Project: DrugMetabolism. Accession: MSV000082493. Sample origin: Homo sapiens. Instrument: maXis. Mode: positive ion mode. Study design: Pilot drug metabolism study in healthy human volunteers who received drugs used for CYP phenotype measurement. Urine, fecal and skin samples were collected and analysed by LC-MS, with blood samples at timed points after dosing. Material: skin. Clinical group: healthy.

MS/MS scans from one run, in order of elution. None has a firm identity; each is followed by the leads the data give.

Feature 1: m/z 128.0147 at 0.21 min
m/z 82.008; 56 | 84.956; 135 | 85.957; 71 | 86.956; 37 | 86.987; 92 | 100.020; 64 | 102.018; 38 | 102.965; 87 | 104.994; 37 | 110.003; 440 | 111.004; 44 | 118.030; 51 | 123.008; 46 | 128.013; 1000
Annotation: Precursor loses H2O to 110.003, CO to 100.020, CH2O2 to 82.008. Formula: undetermined. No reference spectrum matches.

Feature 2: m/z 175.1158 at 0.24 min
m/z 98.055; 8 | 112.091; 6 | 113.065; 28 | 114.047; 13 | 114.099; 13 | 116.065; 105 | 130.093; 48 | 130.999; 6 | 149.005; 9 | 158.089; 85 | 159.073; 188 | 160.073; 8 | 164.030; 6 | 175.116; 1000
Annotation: Precursor loses NH3 to 158.089, CH3NO to 130.093. Formula: undetermined. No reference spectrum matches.

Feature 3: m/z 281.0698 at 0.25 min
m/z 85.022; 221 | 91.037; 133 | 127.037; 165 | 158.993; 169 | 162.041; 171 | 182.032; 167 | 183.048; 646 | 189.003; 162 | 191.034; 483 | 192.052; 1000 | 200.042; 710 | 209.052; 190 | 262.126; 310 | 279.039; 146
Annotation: Likely calcium adduct ion: CaC12H17O5+.

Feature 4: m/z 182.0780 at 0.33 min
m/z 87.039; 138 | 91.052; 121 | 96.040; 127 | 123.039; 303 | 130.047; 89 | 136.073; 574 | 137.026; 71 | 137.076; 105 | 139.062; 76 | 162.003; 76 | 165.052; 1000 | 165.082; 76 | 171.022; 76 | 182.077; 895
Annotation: Ion formula probably C7H13NNaO3+.
Annotated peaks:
182.077: precursor
165.052: C7H10NaO3+ (NH3 lost)
136.073: C6H11NNaO+ (CH2O2 lost)
130.047: C3H9NNaO3+ (C4H4 lost)

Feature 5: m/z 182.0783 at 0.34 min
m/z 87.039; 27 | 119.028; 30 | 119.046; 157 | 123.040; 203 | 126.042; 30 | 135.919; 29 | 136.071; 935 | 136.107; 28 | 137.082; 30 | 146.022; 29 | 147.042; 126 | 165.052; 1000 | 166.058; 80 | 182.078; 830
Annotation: Ion formula probably C7H13NNaO3+. This scan alone may not settle the call.
Annotated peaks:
182.078: precursor
165.052: C7H10NaO3+ (NH3 lost)
136.071: C6H11NNaO+ (CH2O2 lost)
123.040: C5H8NaO2+ (C2H5NO lost)
119.046: C6H8NaO+ (CH5NO2 lost)

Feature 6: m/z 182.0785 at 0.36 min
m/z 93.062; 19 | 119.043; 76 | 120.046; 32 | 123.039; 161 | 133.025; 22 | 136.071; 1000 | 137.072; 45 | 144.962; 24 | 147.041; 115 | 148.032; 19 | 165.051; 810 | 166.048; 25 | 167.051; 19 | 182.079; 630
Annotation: Ion formula probably C7H13NNaO3+. This scan alone may not settle the call.
Annotated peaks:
182.079: precursor
165.051: C7H10NaO3+ (NH3 lost)
136.071: C6H11NNaO+ (CH2O2 lost)

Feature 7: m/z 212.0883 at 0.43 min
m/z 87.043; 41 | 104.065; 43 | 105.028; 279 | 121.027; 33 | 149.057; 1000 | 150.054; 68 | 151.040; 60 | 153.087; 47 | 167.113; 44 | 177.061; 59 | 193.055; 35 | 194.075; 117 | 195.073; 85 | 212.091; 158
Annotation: Ion formula probably C8H15NNaO4+. This ion alone may not settle the call.
Annotated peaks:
212.091: precursor
153.087: C7H14NaO2+ (CHNO2 lost)
149.057: C7H10NaO2+ (CH5NO2 lost)
87.043: C4H7O2+

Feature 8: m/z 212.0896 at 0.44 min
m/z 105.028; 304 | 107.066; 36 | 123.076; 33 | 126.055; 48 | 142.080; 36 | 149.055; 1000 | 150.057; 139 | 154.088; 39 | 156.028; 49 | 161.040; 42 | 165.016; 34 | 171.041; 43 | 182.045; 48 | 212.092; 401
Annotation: Ion formula probably C10H14NO4+. This scan alone may not settle the call. Much of the strong signal is not assigned to this ion.

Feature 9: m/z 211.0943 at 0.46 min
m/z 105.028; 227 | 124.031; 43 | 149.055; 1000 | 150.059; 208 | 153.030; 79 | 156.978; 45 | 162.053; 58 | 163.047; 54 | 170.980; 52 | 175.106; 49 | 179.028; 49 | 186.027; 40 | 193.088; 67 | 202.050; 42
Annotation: Ion formula C11H15O4+; adduct and structure open. This scan alone may not settle the call. Much of the strong signal is not assigned to this ion.

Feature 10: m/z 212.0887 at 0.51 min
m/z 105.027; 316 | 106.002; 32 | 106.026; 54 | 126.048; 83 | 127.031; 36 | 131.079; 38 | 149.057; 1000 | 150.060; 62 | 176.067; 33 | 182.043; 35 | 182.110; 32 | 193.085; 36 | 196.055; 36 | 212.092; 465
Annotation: Ion C10H14NO4+, likely [M+NH4]+ of C10H10O4; structure open. Much of the strong signal is not assigned to this ion.

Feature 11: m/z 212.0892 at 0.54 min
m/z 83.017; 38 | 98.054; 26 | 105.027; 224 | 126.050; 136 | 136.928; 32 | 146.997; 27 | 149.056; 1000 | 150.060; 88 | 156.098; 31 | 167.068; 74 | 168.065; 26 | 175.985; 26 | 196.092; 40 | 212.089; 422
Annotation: Ion C10H14NO4+, likely [M+NH4]+ of C10H10O4; structure open. Much of the strong signal is not assigned to this ion.

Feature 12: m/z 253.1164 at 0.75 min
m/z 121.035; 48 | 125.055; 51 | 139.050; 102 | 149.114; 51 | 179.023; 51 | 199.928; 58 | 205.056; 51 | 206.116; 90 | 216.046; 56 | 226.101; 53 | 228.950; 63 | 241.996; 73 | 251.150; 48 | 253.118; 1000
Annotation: Ion formula probably C12H17N2O4+. This scan alone may not settle the call.

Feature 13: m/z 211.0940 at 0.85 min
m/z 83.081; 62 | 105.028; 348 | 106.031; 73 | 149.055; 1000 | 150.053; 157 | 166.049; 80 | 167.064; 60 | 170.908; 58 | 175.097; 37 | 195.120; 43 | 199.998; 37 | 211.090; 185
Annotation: Ion formula probably C11H15O4+. This scan alone may not settle the call. Much of the strong signal is not assigned to this ion.

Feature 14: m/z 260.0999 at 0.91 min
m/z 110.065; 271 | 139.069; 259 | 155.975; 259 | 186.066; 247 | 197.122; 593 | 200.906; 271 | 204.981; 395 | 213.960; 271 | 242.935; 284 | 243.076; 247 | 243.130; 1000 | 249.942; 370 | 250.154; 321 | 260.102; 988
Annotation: Ion formula probably C13H14N3O3+. This scan alone may not settle the call. Much of the strong signal is not assigned to this ion.

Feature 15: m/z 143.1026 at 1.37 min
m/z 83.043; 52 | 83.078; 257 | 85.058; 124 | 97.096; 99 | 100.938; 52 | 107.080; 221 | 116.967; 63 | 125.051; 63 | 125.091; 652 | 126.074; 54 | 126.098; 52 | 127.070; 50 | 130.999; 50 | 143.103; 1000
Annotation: Ion formula probably C6H16NaO2+. This ion alone may not settle the call.

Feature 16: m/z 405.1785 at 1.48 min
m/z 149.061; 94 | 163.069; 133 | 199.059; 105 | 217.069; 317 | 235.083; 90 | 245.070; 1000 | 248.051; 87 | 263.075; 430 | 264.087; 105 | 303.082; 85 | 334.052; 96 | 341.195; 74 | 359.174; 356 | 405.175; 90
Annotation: Ion formula probably C24H25N2O4+. This scan alone may not settle the call.
Annotated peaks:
405.175: precursor
359.174: C23H23N2O2+ (CH2O2 lost)
245.070: C16H9N2O+
163.069: C5H11N2O4+
149.061: C9H9O2+

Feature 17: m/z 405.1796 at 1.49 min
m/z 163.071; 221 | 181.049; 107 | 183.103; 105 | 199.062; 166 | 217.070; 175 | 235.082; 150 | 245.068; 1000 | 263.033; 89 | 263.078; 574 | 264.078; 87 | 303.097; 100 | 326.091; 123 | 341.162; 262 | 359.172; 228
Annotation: Ion formula probably C24H25N2O4+. This scan alone may not settle the call.
Annotated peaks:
359.172: C23H23N2O2+ (CH2O2 lost)
341.162: C23H21N2O+ (CH2O2 + H2O lost)
263.078: C16H11N2O2+
245.068: C16H9N2O+
181.049: C9H9O4+
163.071: C5H11N2O4+

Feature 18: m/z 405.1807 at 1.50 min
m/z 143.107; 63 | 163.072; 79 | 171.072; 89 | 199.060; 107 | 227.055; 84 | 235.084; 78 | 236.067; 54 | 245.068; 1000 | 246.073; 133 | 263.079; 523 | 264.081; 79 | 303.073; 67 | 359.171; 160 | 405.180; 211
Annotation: Ion formula probably C24H25N2O4+. This scan alone may not settle the call.
Annotated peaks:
405.180: precursor
359.171: C23H23N2O2+ (CH2O2 lost)
303.073: C18H11N2O3+
263.079: C16H11N2O2+
245.068: C16H9N2O+
235.084: C15H11N2O+
163.072: C5H11N2O4+
143.107: C8H15O2+

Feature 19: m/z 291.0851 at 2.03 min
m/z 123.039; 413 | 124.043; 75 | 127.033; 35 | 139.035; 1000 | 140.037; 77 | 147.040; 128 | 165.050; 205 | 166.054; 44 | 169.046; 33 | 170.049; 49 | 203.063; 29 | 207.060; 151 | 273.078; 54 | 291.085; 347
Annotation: Ion formula C15H15O6+; adduct and structure open. This scan alone may not settle the call. Much of the strong signal is not assigned to this ion.

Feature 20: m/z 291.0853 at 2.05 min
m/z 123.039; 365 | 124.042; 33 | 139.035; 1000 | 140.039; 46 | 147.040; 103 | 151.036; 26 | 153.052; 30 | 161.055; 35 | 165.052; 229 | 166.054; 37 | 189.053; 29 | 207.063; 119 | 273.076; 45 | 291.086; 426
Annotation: Ion formula C15H15O6+; adduct and structure open. This scan alone may not settle the call. Much of the strong signal is not assigned to this ion.

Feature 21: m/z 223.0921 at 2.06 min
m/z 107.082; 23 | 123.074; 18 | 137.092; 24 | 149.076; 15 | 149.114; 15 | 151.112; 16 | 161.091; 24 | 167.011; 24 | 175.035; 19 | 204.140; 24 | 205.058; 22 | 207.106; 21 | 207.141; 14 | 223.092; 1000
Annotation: Ion formula probably C10H16NaO4+. This scan alone may not settle the call.

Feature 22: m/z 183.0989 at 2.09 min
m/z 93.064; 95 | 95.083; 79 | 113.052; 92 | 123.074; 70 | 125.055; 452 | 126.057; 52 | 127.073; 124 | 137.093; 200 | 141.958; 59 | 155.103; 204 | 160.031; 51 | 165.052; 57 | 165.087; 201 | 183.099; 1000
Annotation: Ion formula probably C10H15O3+.

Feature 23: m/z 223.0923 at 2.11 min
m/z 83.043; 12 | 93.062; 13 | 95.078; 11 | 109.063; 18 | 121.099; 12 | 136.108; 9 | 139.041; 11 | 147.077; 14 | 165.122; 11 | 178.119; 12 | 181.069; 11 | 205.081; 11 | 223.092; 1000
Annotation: Ion formula probably C10H16NaO4+. This scan alone may not settle the call.

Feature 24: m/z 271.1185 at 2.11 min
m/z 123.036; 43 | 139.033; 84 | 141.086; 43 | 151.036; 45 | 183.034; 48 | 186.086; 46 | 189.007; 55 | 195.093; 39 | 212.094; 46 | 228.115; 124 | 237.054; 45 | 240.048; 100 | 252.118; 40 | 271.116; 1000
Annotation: Ion formula probably C14H15N4O2+. This scan alone may not settle the call.

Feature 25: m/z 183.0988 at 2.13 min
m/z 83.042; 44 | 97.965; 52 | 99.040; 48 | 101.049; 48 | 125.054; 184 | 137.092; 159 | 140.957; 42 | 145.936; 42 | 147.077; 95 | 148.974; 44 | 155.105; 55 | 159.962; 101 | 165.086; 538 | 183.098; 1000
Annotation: Ion formula probably C8H16NaO3+. This ion alone may not settle the call.
Annotated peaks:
183.098: precursor
165.086: C8H14NaO2+ (H2O lost)
155.105: C7H16NaO2+ (CO lost)
137.092: C7H14NaO+ (CH2O2 lost)
99.040: C3H8NaO2+ (C5H8O lost)

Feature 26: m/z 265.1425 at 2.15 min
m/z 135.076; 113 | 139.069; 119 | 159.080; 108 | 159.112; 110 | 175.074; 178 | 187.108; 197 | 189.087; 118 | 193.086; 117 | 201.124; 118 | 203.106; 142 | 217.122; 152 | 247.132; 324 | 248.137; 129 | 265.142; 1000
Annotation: Ion formula C15H21O4+; adduct and structure open.

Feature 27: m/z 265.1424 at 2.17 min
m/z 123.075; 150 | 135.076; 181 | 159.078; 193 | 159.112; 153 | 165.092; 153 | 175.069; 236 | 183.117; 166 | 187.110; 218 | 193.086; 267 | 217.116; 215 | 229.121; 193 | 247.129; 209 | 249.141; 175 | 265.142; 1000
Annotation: Ion C15H21O4+, likely [M+H]+ of C15H20O4; structure open.

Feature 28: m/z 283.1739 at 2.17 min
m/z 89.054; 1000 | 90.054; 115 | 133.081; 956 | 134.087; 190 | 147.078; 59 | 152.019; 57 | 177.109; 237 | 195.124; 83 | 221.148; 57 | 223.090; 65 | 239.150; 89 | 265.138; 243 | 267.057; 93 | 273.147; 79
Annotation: Ion formula C12H27O7+; adduct and structure open. This scan alone may not settle the call. Much of the strong signal is not assigned to this ion.

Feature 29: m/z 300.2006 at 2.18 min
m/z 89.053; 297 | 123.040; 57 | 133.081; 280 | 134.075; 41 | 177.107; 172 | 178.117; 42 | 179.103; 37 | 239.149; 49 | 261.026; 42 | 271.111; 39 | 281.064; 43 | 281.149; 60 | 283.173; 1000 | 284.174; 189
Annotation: Ion formula probably C12H30NO7+. This ion alone may not settle the call.
Annotated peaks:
283.173: C12H27O7+ (NH3 lost)
239.149: C10H23O6+ (C2H7NO lost)
